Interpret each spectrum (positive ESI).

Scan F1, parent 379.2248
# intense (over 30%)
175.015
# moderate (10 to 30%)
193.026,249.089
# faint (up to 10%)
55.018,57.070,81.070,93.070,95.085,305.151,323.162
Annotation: Tentative formulas, best first: C18H36O6P+ (96% of fragment height). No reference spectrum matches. RT = 6.2 min

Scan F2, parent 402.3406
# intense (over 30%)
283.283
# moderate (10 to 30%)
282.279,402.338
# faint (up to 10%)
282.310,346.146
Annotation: Ion formula C22H45N2O4+; adduct and structure open. What was isolated is the M+1 isotope of that ion. RT = 6.1 min

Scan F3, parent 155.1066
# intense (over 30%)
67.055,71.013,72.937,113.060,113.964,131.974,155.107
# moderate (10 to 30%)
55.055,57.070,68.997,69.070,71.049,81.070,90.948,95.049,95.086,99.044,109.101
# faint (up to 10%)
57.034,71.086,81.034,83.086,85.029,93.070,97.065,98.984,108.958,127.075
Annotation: Likely formula C9H14O2 ([M+H]+, ion C9H15O2+). Estimated probability 0.74. RT = 6.2 min.
Peaks: 155.107 = C9H15O2+ (precursor); 127.075 = C7H11O2+; 113.060 = C6H9O2+; 109.101 = C8H13+; 99.044 = C5H7O2+; 97.065 = C6H9O+; 95.086 = C7H11+; 95.049 = C6H7O+; 93.070 = C7H9+; 85.029 = C4H5O2+; 81.070 = C6H9+; 81.034 = C5H5O+; 71.086 = C5H11+; 71.049 = C4H7O+; 71.013 = C3H3O2+; 69.070 = C5H9+; 68.997 = C3HO2+; 67.055 = C5H7+; 57.070 = C4H9+; 57.034 = C3H5O+; 55.055 = C4H7+

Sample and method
Source given for the study: environmental samples
Instrument: Q Exactive
Preparation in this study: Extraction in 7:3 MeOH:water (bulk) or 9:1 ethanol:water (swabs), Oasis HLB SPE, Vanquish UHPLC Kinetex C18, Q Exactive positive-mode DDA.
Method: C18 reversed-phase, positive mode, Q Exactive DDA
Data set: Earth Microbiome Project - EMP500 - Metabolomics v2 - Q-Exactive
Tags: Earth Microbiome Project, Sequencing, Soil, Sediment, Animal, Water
